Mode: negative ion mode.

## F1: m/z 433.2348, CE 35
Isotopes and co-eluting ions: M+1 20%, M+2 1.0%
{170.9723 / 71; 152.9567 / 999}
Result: Best ion formula, uncertain: C21H38O7P-. This scan alone may not settle the call. Some main peaks are unassigned, so the spectrum may be mixed. Elutes at 1953 s.

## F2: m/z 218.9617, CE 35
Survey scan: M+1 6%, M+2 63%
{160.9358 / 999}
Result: Composition C8H5Cl2O3-; not identified further. This scan alone may not settle the call. Some main peaks are unassigned, so the spectrum may be mixed. Elutes at 1955 s.

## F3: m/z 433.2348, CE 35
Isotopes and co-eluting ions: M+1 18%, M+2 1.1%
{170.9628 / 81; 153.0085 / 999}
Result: Best ion formula, uncertain: C21H38O7P-. This scan alone may not settle the call. Some main peaks are unassigned, so the spectrum may be mixed. Elutes at 1960 s.

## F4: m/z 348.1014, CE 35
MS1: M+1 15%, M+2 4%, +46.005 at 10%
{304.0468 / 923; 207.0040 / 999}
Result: Best ion formula, uncertain: C16H18N3O4S-. This scan alone may not settle the call. Some main peaks are unassigned, so the spectrum may be mixed. Elutes at 1957 s.

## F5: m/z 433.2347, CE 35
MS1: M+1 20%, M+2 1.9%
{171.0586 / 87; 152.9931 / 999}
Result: Best ion formula, uncertain: C21H38O7P-. This scan alone may not settle the call. Some main peaks are unassigned, so the spectrum may be mixed. Elutes at 1955 s.

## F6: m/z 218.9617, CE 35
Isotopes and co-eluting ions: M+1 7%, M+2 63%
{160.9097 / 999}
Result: Composition C8H5Cl2O3-; not identified further. This scan alone may not settle the call. Some main peaks are unassigned, so the spectrum may be mixed. Elutes at 1960 s.

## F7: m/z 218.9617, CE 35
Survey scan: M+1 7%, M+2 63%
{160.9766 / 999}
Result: Best ion formula, uncertain: C8H5Cl2O3-. Some main peaks are unassigned, so the spectrum may be mixed. Elutes at 1953 s.

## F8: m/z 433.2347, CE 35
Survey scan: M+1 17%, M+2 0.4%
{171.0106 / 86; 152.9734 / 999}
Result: Tentatively the lipid LPA 18:2 (C21H39O7P, [M-H]-). This scan alone may not settle the call. (p = 0.67). Elutes at 1962 s.

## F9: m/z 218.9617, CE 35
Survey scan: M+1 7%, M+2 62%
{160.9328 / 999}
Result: Best ion formula, uncertain: C8H5Cl2O3-. Some main peaks are unassigned, so the spectrum may be mixed. Elutes at 1952 s.

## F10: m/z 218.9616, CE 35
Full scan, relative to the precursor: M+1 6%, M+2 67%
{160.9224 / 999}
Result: Best ion formula, uncertain: C8H5Cl2O3-. This scan alone may not settle the call. Some main peaks are unassigned, so the spectrum may be mixed. Elutes at 1958 s.

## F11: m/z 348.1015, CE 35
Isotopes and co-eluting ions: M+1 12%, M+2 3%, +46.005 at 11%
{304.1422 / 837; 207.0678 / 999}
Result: [M-H]- of C16H19N3O4S; a weak lead is Ampicillin, CC1(C)SC2C(NC(=O)C(N)c3ccccc3)C(=O)N2C1C(=O)O or something close to it. This scan alone may not settle the call. (p = 0.56). Elutes at 1960 s.
Candidates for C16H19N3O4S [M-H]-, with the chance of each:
  Ampicillin, CC1(C)SC2C(NC(=O)C(N)c3ccccc3)C(=O)N2C1C(=O)O: 0.56
  CC1(C)SC2CN(NC(=O)Cc3ccccc3)C(=O)N2C1C(=O)O: 0.06
  Penicillin T, CC1(C)SC2C(NC(=O)Cc3ccc(N)cc3)C(=O)N2C1C(=O)O: 0.06
  cephradine, CC1=C(C(=O)O)N2C(=O)C(NC(=O)C(N)C3=CCC=CC3)C2SC1: 0.04
  something else: 0.28

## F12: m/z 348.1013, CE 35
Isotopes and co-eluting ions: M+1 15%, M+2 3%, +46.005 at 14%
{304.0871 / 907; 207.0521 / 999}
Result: [M-H]- of C16H19N3O4S; a weak lead is Ampicillin, CC1(C)SC2C(NC(=O)C(N)c3ccccc3)C(=O)N2C1C(=O)O or something close to it. This scan alone may not settle the call. (p = 0.56). Elutes at 1959 s.
Candidates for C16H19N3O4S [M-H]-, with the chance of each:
  Ampicillin, CC1(C)SC2C(NC(=O)C(N)c3ccccc3)C(=O)N2C1C(=O)O: 0.56
  CC1(C)SC2CN(NC(=O)Cc3ccccc3)C(=O)N2C1C(=O)O: 0.06
  Penicillin T, CC1(C)SC2C(NC(=O)Cc3ccc(N)cc3)C(=O)N2C1C(=O)O: 0.06
  cephradine, CC1=C(C(=O)O)N2C(=O)C(NC(=O)C(N)C3=CCC=CC3)C2SC1: 0.04
  something else: 0.28

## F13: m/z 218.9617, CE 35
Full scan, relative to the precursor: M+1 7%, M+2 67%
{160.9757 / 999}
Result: Best ion formula, uncertain: C8H5Cl2O3-. Some main peaks are unassigned, so the spectrum may be mixed. Elutes at 1957 s.

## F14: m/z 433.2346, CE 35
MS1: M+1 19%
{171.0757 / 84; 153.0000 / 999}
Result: Best ion formula, uncertain: C21H38O7P-. This scan alone may not settle the call. Some main peaks are unassigned, so the spectrum may be mixed. Elutes at 1958 s.

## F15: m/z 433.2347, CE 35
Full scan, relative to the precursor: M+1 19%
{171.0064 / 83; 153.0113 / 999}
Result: Tentatively the lipid LPA 18:2 (C21H39O7P, [M-H]-). This scan alone may not settle the call. (p = 0.67). Elutes at 1956 s.
Peak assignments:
  171.0064 = C3H8O6P-

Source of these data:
Listed for the study as a whole: Jatropha curcas, blank sample
Instrument: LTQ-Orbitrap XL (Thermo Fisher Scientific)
This injection: dev stage: stage 3; tissue: fruit; isolate: KDRI2022_SE15_JC0003; organism: Jatropha curcas
Study: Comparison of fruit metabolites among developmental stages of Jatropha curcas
